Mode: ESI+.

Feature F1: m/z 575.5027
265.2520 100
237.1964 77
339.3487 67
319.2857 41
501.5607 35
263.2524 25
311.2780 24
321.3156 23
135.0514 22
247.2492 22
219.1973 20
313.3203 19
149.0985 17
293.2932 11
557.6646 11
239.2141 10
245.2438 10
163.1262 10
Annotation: Best ion formula, uncertain: C37H67O4+. Elutes at 70.6 min.

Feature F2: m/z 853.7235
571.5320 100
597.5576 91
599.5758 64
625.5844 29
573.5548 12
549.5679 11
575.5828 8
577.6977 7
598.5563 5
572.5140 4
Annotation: Ion formula C53H98NaO6+; adduct and structure open. Likely class: Glycerolipids. This scan alone may not settle the call. Estimated probability 0.92. Elutes at 70.6 min.

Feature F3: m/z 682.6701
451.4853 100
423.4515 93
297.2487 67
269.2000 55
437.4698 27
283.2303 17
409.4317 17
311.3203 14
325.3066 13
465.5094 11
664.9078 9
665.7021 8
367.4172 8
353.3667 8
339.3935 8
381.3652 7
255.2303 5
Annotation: Best ion formula, uncertain: C43H88NO4+. Elutes at 70.6 min.

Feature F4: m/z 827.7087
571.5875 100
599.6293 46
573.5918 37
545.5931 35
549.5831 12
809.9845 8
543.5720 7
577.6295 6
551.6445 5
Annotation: Ion formula C51H96NaO6+; adduct and structure open. This scan alone may not settle the call. Elutes at 70.6 min.

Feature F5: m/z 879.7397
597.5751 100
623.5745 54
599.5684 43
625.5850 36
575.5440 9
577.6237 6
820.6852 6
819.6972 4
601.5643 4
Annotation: Ion formula C55H100NaO6+; adduct and structure open. This scan alone may not settle the call. Elutes at 70.6 min.

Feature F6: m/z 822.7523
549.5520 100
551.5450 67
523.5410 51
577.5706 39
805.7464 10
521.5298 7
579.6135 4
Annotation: Best ion formula, uncertain: C51H100NO6+. This scan alone may not settle the call. Elutes at 70.6 min.

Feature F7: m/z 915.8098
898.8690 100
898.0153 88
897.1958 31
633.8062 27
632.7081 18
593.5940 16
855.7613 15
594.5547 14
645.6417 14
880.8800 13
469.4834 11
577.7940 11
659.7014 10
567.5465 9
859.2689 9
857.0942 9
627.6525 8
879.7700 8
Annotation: Best ion formula, uncertain: C57H107N2O6+. Another ion of the same compound would help confirm this. Elutes at 70.7 min.

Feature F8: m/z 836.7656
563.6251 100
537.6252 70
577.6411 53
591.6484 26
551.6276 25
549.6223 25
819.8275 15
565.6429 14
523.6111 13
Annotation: Ion formula C52H102NO6+; adduct and structure open. This scan alone may not settle the call. Elutes at 70.7 min.

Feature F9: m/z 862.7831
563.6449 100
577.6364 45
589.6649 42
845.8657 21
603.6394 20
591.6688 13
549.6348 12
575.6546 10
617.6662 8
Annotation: Best ion formula, uncertain: C54H104NO6+. This scan alone may not settle the call. Elutes at 70.8 min.

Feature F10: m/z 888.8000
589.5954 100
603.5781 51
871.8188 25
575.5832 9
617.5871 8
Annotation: Best ion formula, uncertain: C56H106NO6+. This scan alone may not settle the call. Elutes at 70.8 min.

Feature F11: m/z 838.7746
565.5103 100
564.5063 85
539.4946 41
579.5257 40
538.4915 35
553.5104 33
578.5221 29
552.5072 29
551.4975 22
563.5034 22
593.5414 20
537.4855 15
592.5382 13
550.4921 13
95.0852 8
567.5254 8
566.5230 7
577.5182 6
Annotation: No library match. No formula scored well. Small ions: 95.0852 C7H11+. Elutes at 70.8 min.

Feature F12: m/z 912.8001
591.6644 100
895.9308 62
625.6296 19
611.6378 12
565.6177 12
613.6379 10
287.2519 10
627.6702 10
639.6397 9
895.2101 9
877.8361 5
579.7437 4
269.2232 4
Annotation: Best ion formula, uncertain: C58H106NO6+. Elutes at 70.9 min.

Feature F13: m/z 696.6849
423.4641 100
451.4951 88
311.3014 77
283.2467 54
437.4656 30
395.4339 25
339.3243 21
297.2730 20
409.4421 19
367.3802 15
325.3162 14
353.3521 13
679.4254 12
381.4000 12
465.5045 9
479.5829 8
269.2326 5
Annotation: Best ion formula, uncertain: C44H90NO4+. Elutes at 71.0 min.

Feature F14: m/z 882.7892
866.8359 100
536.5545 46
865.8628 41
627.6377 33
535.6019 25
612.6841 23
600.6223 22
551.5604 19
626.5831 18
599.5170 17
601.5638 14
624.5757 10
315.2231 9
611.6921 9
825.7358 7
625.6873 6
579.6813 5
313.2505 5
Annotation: Best ion formula, uncertain: C57H104NO5+. This scan alone may not settle the call. Elutes at 71.0 min.

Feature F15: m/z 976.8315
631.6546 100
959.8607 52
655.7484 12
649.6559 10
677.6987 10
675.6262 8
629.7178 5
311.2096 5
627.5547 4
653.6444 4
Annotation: Best ion formula, uncertain: C63H110NO6+. Elutes at 71.1 min.

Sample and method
Organism or sample type: Homo sapiens
Acquired on: LTQ Orbitrap Velos
Treatment: MERS-CoV expressing RFP infection
Method: lipidomics, positive mode
Material: Calu-3 2B4 cells
Time: 18 hours
Data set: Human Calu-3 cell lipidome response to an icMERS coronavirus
